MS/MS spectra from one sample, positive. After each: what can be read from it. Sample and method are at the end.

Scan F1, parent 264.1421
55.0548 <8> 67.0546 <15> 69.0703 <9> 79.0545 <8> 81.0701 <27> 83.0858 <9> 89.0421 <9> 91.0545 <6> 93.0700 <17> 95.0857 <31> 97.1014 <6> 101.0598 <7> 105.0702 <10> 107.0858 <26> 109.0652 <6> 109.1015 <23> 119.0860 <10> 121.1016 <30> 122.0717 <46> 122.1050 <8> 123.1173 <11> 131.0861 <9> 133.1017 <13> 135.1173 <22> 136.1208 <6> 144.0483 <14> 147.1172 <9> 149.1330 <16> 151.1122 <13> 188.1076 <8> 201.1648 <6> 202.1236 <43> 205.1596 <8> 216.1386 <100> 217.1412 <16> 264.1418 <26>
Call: Best ion formula, uncertain: C15H22NOS+. RT = 295 s.
Annotated peaks: m/z 264.1418 precursor; m/z 216.1386 C14H18NO+ (CH4S lost); m/z 205.1596 C14H21O+ (CHNS lost); m/z 202.1236 C13H16NO+ (C2H6S lost); m/z 201.1648 C15H21+ (HNOS lost); m/z 188.1076 C12H14NO+ (C3H8S lost); m/z 151.1122 C10H15O+ (C5H7NS lost); m/z 149.1330 C11H17+ (C4H5NOS lost); m/z 147.1172 C11H15+ (C4H7NOS lost); m/z 144.0483 C6H10NOS+ (C9H12 lost); m/z 135.1173 C10H15+ (C5H7NOS lost); m/z 133.1017 C10H13+ (C5H9NOS lost); m/z 131.0861 C10H11+ (C5H11NOS lost); m/z 123.1173 C9H15+ (C6H7NOS lost); m/z 121.1016 C9H13+ (C6H9NOS lost); m/z 119.0860 C9H11+ (C6H11NOS lost); m/z 109.1015 C8H13+ (C7H9NOS lost); m/z 109.0652 C7H9O+ (C8H13NS lost); m/z 107.0858 C8H11+ (C7H11NOS lost); m/z 105.0702 C8H9+ (C7H13NOS lost); m/z 97.1014 C7H13+ (C8H9NOS lost); m/z 95.0857 C7H11+ (C8H11NOS lost); m/z 93.0700 C7H9+ (C8H13NOS lost); m/z 91.0545 C7H7+ (C8H15NOS lost); m/z 89.0421 C4H9S+ (C11H13NO lost); m/z 83.0858 C6H11+ (C9H11NOS lost); m/z 81.0701 C6H9+ (C9H13NOS lost); m/z 79.0545 C6H7+ (C9H15NOS lost); m/z 69.0703 C5H9+ (C10H13NOS lost); m/z 67.0546 C5H7+ (C10H15NOS lost); m/z 55.0548 C4H7+

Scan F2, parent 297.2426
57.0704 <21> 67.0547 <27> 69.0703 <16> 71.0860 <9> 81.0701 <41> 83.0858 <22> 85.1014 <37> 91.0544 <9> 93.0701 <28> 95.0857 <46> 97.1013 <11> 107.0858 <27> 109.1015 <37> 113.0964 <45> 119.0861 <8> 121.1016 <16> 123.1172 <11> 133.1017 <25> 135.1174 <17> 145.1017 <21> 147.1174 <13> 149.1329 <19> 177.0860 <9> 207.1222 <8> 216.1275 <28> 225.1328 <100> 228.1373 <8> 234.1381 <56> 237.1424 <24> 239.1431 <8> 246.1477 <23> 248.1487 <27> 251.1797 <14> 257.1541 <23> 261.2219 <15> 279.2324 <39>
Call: Ion formula C18H33O3+; adduct and structure open. RT = 295 s.
Annotated peaks: m/z 279.2324 C18H31O2+ (H2O lost); m/z 261.2219 C18H29O+ (2 H2O lost); m/z 149.1329 C11H17+ (C7H16O3 lost); m/z 147.1174 C11H15+ (C7H18O3 lost); m/z 145.1017 C11H13+ (C7H20O3 lost); m/z 135.1174 C10H15+ (C8H18O3 lost); m/z 133.1017 C10H13+ (C8H20O3 lost); m/z 123.1172 C9H15+ (C9H18O3 lost); m/z 121.1016 C9H13+ (C9H20O3 lost); m/z 119.0861 C9H11+ (C9H22O3 lost); m/z 113.0964 C7H13O+ (C11H20O2 lost); m/z 109.1015 C8H13+ (C10H20O3 lost); m/z 107.0858 C8H11+ (C10H22O3 lost); m/z 97.1013 C7H13+; m/z 95.0857 C7H11+; m/z 93.0701 C7H9+; m/z 91.0544 C7H7+; m/z 85.1014 C6H13+; m/z 83.0858 C6H11+; m/z 81.0701 C6H9+; m/z 71.0860 C5H11+; m/z 69.0703 C5H9+; m/z 67.0547 C5H7+; m/z 57.0704 C4H9+

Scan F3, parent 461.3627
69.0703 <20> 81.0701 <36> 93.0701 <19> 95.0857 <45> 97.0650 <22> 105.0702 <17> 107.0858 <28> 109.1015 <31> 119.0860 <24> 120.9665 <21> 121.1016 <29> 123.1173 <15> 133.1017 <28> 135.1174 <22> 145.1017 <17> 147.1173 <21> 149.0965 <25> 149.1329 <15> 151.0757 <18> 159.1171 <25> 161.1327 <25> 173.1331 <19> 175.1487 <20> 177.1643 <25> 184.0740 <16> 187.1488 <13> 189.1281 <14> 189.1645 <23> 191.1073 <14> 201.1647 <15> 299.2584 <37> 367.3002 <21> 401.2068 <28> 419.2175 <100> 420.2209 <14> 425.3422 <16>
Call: C29H49O4+; most likely C29H48O4 as [M+H]+. No structure assigned. RT = 295 s.
Annotated peaks: m/z 425.3422 C29H45O2+ (2 H2O lost); m/z 367.3002 C26H39O+ (C3H10O3 lost); m/z 299.2584 C18H35O3+ (C11H14O lost); m/z 201.1647 C15H21+; m/z 191.1073 C12H15O2+; m/z 189.1645 C14H21+; m/z 189.1281 C13H17O+; m/z 187.1488 C14H19+; m/z 184.0740 C9H12O4+•; m/z 177.1643 C13H21+; m/z 175.1487 C13H19+; m/z 173.1331 C13H17+; m/z 161.1327 C12H17+; m/z 159.1171 C12H15+; m/z 151.0757 C9H11O2+; m/z 149.1329 C11H17+; m/z 149.0965 C10H13O+; m/z 147.1173 C11H15+; m/z 145.1017 C11H13+; m/z 135.1174 C10H15+; m/z 133.1017 C10H13+; m/z 123.1173 C9H15+; m/z 121.1016 C9H13+; m/z 119.0860 C9H11+; m/z 109.1015 C8H13+; m/z 107.0858 C8H11+; m/z 105.0702 C8H9+; m/z 97.0650 C6H9O+; m/z 95.0857 C7H11+; m/z 93.0701 C7H9+; m/z 81.0701 C6H9+; m/z 69.0703 C5H9+

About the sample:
Source: Mus musculus
Mass spectrometer: Q Exactive
Material: feces
Data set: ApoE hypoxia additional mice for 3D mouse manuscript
Keywords: bile acids, murine
